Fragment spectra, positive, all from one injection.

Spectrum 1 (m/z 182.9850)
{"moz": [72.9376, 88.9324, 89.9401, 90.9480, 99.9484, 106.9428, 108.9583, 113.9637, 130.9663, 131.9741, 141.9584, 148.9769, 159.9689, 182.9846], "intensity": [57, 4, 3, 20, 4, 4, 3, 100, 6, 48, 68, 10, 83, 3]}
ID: Reads as inorganic or metal-containing ion. Confidence 0.80. Elutes at 6 s.

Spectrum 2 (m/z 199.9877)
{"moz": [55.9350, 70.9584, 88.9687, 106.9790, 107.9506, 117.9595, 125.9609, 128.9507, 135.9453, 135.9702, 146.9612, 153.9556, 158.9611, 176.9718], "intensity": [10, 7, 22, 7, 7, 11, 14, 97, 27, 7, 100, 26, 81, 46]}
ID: Reads as inorganic or metal-containing ion. Confidence 0.80. Elutes at 7 s.

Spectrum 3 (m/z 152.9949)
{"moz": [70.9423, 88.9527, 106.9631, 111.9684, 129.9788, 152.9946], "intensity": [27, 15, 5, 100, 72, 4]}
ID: Reads as inorganic or metal-containing ion. Confidence 0.80. Elutes at 8 s.

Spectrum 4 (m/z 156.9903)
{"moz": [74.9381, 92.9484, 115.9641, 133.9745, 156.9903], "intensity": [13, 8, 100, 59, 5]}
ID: Reads as inorganic or metal-containing ion. Confidence 0.80. Elutes at 8 s.

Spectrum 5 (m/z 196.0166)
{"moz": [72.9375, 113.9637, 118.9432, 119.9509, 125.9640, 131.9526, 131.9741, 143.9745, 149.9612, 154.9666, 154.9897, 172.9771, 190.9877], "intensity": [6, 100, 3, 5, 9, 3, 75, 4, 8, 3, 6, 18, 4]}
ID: Reads as inorganic or metal-containing ion. Confidence 0.80. Elutes at 9 s.

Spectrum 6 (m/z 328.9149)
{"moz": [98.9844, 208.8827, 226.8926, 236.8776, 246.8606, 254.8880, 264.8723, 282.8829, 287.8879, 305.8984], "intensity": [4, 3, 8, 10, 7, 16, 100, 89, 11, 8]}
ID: Reads as inorganic or metal-containing ion. Confidence 0.80. Elutes at 10 s.

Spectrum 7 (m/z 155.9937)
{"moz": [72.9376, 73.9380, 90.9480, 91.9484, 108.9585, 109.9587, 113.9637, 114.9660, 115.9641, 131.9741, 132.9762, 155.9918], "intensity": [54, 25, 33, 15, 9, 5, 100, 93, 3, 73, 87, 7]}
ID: Reads as inorganic or metal-containing ion. Confidence 0.80. Elutes at 10 s.

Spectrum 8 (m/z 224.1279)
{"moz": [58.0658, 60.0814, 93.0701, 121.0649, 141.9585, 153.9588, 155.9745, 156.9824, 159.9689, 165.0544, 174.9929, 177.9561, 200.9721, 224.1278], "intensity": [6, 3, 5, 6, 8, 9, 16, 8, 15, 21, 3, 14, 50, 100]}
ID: Mass differences fit C3H9N to 165.0544. Main product ions: 165.0544 C9H9O3+, 121.0649 C8H9O+, 93.0701 C7H9+, 58.0658 C3H8N+. Ion formula probably C12H18NO3+. Elutes at 15 s.

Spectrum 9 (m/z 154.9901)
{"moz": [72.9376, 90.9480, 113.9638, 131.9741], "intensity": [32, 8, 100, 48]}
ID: Reads as inorganic or metal-containing ion. Confidence 0.80. Elutes at 19 s.

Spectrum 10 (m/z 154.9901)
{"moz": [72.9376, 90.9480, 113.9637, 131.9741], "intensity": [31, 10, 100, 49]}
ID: Reads as inorganic or metal-containing ion. Confidence 0.80. Elutes at 42 s.

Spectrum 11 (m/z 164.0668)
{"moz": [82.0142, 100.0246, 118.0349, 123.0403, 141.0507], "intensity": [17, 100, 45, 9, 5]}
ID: Probably not a sample metabolite as such: magnesium adduct ion, MgC6H10N3O+. Confidence 0.56. Elutes at 46 s.

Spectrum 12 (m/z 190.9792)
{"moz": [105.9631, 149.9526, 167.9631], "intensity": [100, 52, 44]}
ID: Reads as inorganic or metal-containing ion. Confidence 0.80. Elutes at 47 s.

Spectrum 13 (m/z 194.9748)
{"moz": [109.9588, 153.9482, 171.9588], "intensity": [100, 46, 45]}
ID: Reads as inorganic or metal-containing ion. Confidence 0.80. Elutes at 47 s.

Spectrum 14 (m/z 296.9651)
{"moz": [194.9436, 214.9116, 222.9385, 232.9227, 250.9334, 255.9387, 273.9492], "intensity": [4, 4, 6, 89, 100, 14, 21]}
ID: Reads as inorganic or metal-containing ion. Confidence 0.80. Elutes at 48 s.

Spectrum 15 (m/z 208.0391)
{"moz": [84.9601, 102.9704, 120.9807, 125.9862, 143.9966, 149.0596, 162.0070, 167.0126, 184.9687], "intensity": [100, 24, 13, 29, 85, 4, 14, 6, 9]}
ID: Probably not a sample metabolite as such: calcium adduct ion, CaC7H10N3O2+. Confidence 0.80. Elutes at 48 s.

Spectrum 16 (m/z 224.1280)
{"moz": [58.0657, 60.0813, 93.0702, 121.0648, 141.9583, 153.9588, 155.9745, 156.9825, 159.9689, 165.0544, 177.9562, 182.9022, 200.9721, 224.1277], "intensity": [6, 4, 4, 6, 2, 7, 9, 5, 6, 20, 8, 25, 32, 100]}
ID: Mass differences fit C3H9N to 165.0544. Main product ions: 165.0544 C9H9O3+, 121.0648 C8H9O+, 93.0702 C7H9+, 58.0657 C3H8N+. Ion formula probably C12H18NO3+. Elutes at 50 s.

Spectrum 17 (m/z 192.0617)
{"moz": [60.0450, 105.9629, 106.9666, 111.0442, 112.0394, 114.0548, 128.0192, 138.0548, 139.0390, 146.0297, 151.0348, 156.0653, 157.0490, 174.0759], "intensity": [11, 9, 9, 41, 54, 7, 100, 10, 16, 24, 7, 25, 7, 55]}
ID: By mass alone: 156.0653 C7H10NO3+, 139.0390 C7H7O3+, 138.0548 C7H8NO2+, 114.0548 C5H8NO2+, 112.0394 C5H6NO2+, 111.0442 C6H7O2+. Elutes at 51 s.

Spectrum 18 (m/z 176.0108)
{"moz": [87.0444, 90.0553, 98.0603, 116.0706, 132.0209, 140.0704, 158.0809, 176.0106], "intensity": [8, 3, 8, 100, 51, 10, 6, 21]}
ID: Mass differences fit CO2 to 132.0209. By mass alone: 87.0444 C4H7O2+. Elutes at 54 s.

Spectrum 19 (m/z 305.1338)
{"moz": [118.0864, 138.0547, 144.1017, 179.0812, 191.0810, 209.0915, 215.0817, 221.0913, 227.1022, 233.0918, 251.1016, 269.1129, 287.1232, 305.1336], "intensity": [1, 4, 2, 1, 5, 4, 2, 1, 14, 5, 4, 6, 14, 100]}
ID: Mass differences fit H2O to 287.1232, 2 H2O to 269.1129, 3 H2O to 251.1016. Peaks explained: 287.1232 C12H19N2O6+, 269.1129 C12H17N2O5+, 227.1022 C10H15N2O4+. [M+H]+ of C12H20N2O7; probably Deoxyfructosazine, OCC(O)C(O)Cc1cnc(C(O)C(O)C(O)CO)cn1 or a near isomer. Confidence 0.73. Elutes at 58 s.
Structure candidates for C12H20N2O7 [M+H]+, most likely first: Deoxyfructosazine, OCC(O)C(O)Cc1cnc(C(O)C(O)C(O)CO)cn1 (0.11); OCC(O)C(O)Cc1cncc(C(O)C(O)C(O)CO)n1 (0.11); other (0.78)

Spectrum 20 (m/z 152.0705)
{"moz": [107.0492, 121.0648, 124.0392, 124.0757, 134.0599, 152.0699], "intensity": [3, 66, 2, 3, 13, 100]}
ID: Mass differences fit H2O to 134.0599. Fragments: 134.0599 C8H8NO+, 107.0492 C7H7O+. The ion is C8H10NO2+. Elutes at 61 s.

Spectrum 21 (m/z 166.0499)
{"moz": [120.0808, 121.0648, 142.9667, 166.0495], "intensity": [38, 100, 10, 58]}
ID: Ion formula probably C8H8NO3+. Elutes at 66 s.

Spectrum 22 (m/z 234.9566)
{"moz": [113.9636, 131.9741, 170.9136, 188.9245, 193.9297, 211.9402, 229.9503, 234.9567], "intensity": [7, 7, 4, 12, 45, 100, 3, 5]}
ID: Reads as inorganic or metal-containing ion. Confidence 0.80. Elutes at 69 s.

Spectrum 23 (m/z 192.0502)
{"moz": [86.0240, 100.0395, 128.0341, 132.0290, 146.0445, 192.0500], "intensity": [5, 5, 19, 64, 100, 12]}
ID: Mass differences fit CH2O2 to 146.0445, C2H4O2 to 132.0290, CH2O2 + H2O to 128.0341. Main product ions: 146.0445 C5H8NO4+, 132.0290 C4H6NO4+, 128.0341 C5H6NO3+, 100.0395 C4H6NO2+. [M+H]+ of C6H9NO6; best candidate, uncertain: 2-(carboxymethylamino)butanedioic acid, O=C(O)CNC(CC(=O)O)C(=O)O. Confidence 0.54. Elutes at 73 s.
Structure candidates for C6H9NO6 [M+H]+, most likely first: 2-(carboxymethylamino)butanedioic acid, O=C(O)CNC(CC(=O)O)C(=O)O (0.54); other (0.46)

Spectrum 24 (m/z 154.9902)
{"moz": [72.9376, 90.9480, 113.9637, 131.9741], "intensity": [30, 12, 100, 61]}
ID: Reads as inorganic or metal-containing ion. Confidence 0.80. Elutes at 74 s.

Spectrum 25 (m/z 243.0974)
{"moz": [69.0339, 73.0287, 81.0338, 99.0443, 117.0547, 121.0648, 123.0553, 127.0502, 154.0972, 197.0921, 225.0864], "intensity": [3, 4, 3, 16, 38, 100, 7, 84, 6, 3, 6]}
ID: [M+H]+ of C10H14N2O5; a weak lead is Thymidine, Cc1cn(C2CC(O)C(CO)O2)c(=O)[nH]c1=O or something close to it. Confidence 0.56. Elutes at 82 s.
Structure candidates for C10H14N2O5 [M+H]+, most likely first: Thymidine, Cc1cn(C2CC(O)C(CO)O2)c(=O)[nH]c1=O (0.50); CC=C1C(=O)NC(=O)N1C1CC(O)C(CO)O1 (0.04); other (0.46)

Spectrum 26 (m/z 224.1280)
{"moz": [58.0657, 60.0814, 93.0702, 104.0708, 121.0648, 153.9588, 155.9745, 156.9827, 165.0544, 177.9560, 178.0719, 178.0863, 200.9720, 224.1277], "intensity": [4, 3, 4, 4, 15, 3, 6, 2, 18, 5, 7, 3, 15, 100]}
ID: Mass differences fit C2H6O to 178.0863, C3H9N to 165.0544. Fragment formulas: 165.0544 C9H9O3+, 121.0648 C8H9O+. Ion formula probably C12H18NO3+. Confidence 0.66. Elutes at 83 s.

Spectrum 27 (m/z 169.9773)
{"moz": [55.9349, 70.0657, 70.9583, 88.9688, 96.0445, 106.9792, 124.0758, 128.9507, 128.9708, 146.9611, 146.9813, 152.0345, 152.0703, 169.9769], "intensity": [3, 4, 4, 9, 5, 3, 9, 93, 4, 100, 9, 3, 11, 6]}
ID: Reads as inorganic or metal-containing ion. Confidence 0.80. Elutes at 88 s.

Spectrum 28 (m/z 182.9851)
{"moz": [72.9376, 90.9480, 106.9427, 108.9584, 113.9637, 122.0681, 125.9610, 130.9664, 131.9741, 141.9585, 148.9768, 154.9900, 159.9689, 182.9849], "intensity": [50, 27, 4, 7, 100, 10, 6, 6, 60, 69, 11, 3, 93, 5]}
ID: Reads as inorganic or metal-containing ion. Confidence 0.80. Elutes at 96 s.

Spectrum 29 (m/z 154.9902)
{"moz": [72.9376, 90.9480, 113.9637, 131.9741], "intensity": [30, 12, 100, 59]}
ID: Reads as inorganic or metal-containing ion. Confidence 0.80. Elutes at 97 s.

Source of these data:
Sample origin: Solanum
Acquired on: Q Exactive Plus
Preparation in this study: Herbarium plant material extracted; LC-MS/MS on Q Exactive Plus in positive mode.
Material: herbarium plant specimen
Method: positive mode, Q Exactive Plus
Title: RFA Herbarium Solanum samples 2018
MassIVE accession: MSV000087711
